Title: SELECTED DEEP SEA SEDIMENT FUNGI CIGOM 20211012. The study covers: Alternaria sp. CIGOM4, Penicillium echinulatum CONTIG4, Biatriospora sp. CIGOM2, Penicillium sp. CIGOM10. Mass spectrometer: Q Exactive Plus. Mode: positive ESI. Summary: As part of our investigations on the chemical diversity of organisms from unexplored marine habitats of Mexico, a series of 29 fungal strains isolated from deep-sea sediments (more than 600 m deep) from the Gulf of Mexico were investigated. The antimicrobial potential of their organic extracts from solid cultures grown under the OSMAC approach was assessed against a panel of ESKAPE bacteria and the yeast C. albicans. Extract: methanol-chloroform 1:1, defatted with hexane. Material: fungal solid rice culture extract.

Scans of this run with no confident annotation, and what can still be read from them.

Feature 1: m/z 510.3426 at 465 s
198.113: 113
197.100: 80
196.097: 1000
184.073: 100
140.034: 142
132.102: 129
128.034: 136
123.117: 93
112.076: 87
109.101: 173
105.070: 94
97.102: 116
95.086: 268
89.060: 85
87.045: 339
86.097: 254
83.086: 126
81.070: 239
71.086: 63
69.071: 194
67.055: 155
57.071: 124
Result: Candidate ion formulas, none certain: C28H48NO7+, score 0.67. Under C28H48NO7+: assigned ions: 198.113 C10H16NO3+, 196.097 C10H14NO3+, 140.034 C6H6NO3+, 132.102 C6H14NO2+, 128.034 C5H6NO3+, 123.117 C9H15+, 112.076 C6H10NO+, 109.101 C8H13+, 105.070 C8H9+, 97.102 C7H13+, 95.086 C7H11+, 87.045 C4H7O2+, 86.097 C5H12N+, 83.086 C6H11+, 81.070 C6H9+, 71.086 C5H11+, 69.071 C5H9+, 67.055 C5H7+, 57.071 C4H9+.

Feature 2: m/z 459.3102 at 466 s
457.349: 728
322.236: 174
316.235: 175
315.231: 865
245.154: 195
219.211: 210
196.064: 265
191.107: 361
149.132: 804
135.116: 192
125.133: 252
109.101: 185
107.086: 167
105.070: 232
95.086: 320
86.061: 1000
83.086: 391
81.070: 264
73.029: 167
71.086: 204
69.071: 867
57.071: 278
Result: Small ions: 149.132 C11H17+, 125.133 C9H17+, 109.101 C8H13+, 107.086 C8H11+, 105.070 C8H9+, 95.086 C7H11+, 86.061 C4H8NO+, 83.086 C6H11+, 81.070 C6H9+.

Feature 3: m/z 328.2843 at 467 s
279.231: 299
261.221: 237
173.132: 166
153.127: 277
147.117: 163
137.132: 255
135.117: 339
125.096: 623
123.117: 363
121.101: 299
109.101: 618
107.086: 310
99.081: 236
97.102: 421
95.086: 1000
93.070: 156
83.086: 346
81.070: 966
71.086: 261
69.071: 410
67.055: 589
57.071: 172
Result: Ion C19H38NO3+, likely [M+NH4]+ of C19H34O3; structure open.
Peak formulas, by exact mass: m/z 57.071 C4H9+; m/z 67.055 C5H7+; m/z 69.071 C5H9+; m/z 71.086 C5H11+; m/z 81.070 C6H9+; m/z 83.086 C6H11+; m/z 93.070 C7H9+; m/z 95.086 C7H11+; m/z 97.102 C7H13+; m/z 99.081 C6H11O+; m/z 107.086 C8H11+; m/z 109.101 C8H13+; m/z 121.101 C9H13+; m/z 123.117 C9H15+; m/z 125.096 C8H13O+; m/z 135.117 C10H15+ (C9H23NO3 lost); m/z 137.132 C10H17+ (C9H21NO3 lost); m/z 147.117 C11H15+ (C8H23NO3 lost); m/z 153.127 C10H17O+ (C9H21NO2 lost); m/z 173.132 C13H17+ (C6H21NO3 lost); m/z 279.231 C18H31O2+ (CH7NO lost)

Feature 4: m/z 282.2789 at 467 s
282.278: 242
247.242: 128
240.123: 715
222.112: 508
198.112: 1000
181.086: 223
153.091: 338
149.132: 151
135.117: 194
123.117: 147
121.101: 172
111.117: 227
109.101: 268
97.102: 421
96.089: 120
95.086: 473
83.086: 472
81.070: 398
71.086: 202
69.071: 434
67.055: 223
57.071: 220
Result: The ion is C18H36NO+.
Peak formulas, by exact mass: m/z 57.071 C4H9+; m/z 67.055 C5H7+; m/z 69.071 C5H9+; m/z 71.086 C5H11+; m/z 81.070 C6H9+; m/z 83.086 C6H11+ (C12H25NO lost); m/z 95.086 C7H11+ (C11H25NO lost); m/z 97.102 C7H13+ (C11H23NO lost); m/z 109.101 C8H13+ (C10H23NO lost); m/z 111.117 C8H15+ (C10H21NO lost); m/z 121.101 C9H13+ (C9H23NO lost); m/z 123.117 C9H15+ (C9H21NO lost); m/z 135.117 C10H15+ (C8H21NO lost); m/z 149.132 C11H17+ (C7H19NO lost); m/z 247.242 C18H31+ (H2O + NH3 lost); m/z 282.278 C18H36NO+ precursor

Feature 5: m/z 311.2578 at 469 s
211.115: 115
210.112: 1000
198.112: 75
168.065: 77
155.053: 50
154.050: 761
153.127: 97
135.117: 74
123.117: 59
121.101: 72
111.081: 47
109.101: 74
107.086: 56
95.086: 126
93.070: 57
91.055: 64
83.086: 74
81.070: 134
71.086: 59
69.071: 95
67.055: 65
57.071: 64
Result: Best ion formula, uncertain: C19H35O3+. Much of the strong signal is not assigned to this ion.

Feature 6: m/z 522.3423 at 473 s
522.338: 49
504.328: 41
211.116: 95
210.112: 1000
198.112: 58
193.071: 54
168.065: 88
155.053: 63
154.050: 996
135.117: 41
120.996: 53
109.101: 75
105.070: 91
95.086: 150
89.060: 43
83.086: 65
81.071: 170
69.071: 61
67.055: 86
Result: Small ions: 168.065 C8H10NO3+, 154.050 C7H8NO3+, 109.101 C8H13+, 105.070 C8H9+, 95.086 C7H11+, 83.086 C6H11+.

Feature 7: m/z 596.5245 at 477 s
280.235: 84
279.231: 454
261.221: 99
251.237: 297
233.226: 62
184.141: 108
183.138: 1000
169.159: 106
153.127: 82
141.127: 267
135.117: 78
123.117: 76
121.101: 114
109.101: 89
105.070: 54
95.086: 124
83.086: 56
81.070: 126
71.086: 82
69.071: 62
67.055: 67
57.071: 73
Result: Best ion formula, uncertain: C36H70NO5+.
Peak formulas, by exact mass: m/z 57.071 C4H9+; m/z 67.055 C5H7+; m/z 69.071 C5H9+; m/z 71.086 C5H11+; m/z 81.070 C6H9+; m/z 83.086 C6H11+; m/z 95.086 C7H11+; m/z 105.070 C8H9+; m/z 109.101 C8H13+; m/z 121.101 C9H13+; m/z 123.117 C9H15+; m/z 135.117 C10H15+; m/z 141.127 C9H17O+; m/z 153.127 C10H17O+; m/z 169.159 C11H21O+; m/z 183.138 C11H19O2+; m/z 233.226 C17H29+; m/z 251.237 C17H31O+; m/z 261.221 C18H29O+; m/z 279.231 C18H31O2+

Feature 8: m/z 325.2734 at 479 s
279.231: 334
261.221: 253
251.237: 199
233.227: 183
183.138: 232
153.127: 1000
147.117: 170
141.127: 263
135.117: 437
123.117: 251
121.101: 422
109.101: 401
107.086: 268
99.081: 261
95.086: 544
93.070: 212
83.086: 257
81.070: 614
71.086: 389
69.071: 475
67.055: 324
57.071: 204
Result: Ion C20H37O3+, likely [M+H]+ of C20H36O3; structure open. Likely class: Fatty Acyls.
Peak formulas, by exact mass: m/z 57.071 C4H9+; m/z 67.055 C5H7+; m/z 69.071 C5H9+; m/z 71.086 C5H11+; m/z 81.070 C6H9+; m/z 83.086 C6H11+; m/z 93.070 C7H9+; m/z 95.086 C7H11+; m/z 99.081 C6H11O+; m/z 107.086 C8H11+; m/z 109.101 C8H13+; m/z 121.101 C9H13+; m/z 123.117 C9H15+; m/z 135.117 C10H15+ (C10H22O3 lost); m/z 141.127 C9H17O+ (C11H20O2 lost); m/z 147.117 C11H15+ (C9H22O3 lost); m/z 153.127 C10H17O+ (C10H20O2 lost); m/z 183.138 C11H19O2+ (C9H18O lost); m/z 233.227 C17H29+ (C3H8O3 lost); m/z 251.237 C17H31O+ (C3H6O2 lost); m/z 261.221 C18H29O+ (C2H8O2 lost)

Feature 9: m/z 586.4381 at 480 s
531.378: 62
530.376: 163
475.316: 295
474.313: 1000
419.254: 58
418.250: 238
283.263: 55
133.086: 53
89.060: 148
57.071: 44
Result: Ion C36H61NO3P+, likely [M+H]+ of C36H60NO3P; structure open.

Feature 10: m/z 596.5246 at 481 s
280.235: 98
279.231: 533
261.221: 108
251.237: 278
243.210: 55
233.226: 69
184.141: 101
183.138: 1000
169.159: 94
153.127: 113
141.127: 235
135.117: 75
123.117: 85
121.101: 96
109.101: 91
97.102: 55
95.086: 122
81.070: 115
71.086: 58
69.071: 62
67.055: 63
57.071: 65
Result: Best ion formula, uncertain: C36H70NO5+.
Peak formulas, by exact mass: m/z 57.071 C4H9+; m/z 67.055 C5H7+; m/z 69.071 C5H9+; m/z 71.086 C5H11+; m/z 81.070 C6H9+; m/z 95.086 C7H11+; m/z 97.102 C7H13+; m/z 109.101 C8H13+; m/z 121.101 C9H13+; m/z 123.117 C9H15+; m/z 135.117 C10H15+; m/z 141.127 C9H17O+; m/z 153.127 C10H17O+; m/z 169.159 C11H21O+; m/z 183.138 C11H19O2+; m/z 233.226 C17H29+; m/z 243.210 C18H27+; m/z 251.237 C17H31O+; m/z 261.221 C18H29O+; m/z 279.231 C18H31O2+

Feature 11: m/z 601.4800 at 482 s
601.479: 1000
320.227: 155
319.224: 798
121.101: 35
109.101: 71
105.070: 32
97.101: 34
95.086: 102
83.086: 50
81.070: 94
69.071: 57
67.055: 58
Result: Best ion formula, uncertain: C36H66NaO5+.

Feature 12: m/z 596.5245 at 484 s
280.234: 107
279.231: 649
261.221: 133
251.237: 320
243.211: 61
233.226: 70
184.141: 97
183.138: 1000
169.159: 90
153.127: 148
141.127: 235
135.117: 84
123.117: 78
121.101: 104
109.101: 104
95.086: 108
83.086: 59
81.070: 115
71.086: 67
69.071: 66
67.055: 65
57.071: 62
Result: Best ion formula, uncertain: C36H70NO5+.
Peak formulas, by exact mass: m/z 57.071 C4H9+; m/z 67.055 C5H7+; m/z 69.071 C5H9+; m/z 71.086 C5H11+; m/z 81.070 C6H9+; m/z 83.086 C6H11+; m/z 95.086 C7H11+; m/z 109.101 C8H13+; m/z 121.101 C9H13+; m/z 123.117 C9H15+; m/z 135.117 C10H15+; m/z 141.127 C9H17O+; m/z 153.127 C10H17O+; m/z 169.159 C11H21O+; m/z 183.138 C11H19O2+; m/z 233.226 C17H29+; m/z 243.211 C18H27+; m/z 251.237 C17H31O+; m/z 261.221 C18H29O+; m/z 279.231 C18H31O2+

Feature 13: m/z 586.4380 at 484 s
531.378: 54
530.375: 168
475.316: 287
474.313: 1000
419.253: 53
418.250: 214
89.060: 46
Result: Ion C36H61NO3P+, likely [M+H]+ of C36H60NO3P; structure open.

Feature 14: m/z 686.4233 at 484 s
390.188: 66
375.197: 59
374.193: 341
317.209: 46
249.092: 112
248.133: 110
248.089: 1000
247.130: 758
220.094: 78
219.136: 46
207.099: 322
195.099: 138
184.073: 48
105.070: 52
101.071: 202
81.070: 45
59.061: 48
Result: Small ions: 105.070 C8H9+, 101.071 C4H9N2O+.

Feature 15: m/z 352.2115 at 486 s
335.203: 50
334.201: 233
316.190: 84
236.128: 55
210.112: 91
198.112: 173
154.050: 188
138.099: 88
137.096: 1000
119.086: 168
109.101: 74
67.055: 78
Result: Ion C19H30NO5+, likely [M+H]+ of C19H29NO5; structure open.
Peak formulas, by exact mass: m/z 67.055 C5H7+; m/z 109.101 C8H13+; m/z 119.086 C9H11+; m/z 137.096 C9H13O+; m/z 154.050 C7H8NO3+ (C12H22O2 lost); m/z 198.112 C10H16NO3+ (C9H14O2 lost); m/z 210.112 C11H16NO3+ (C8H14O2 lost)
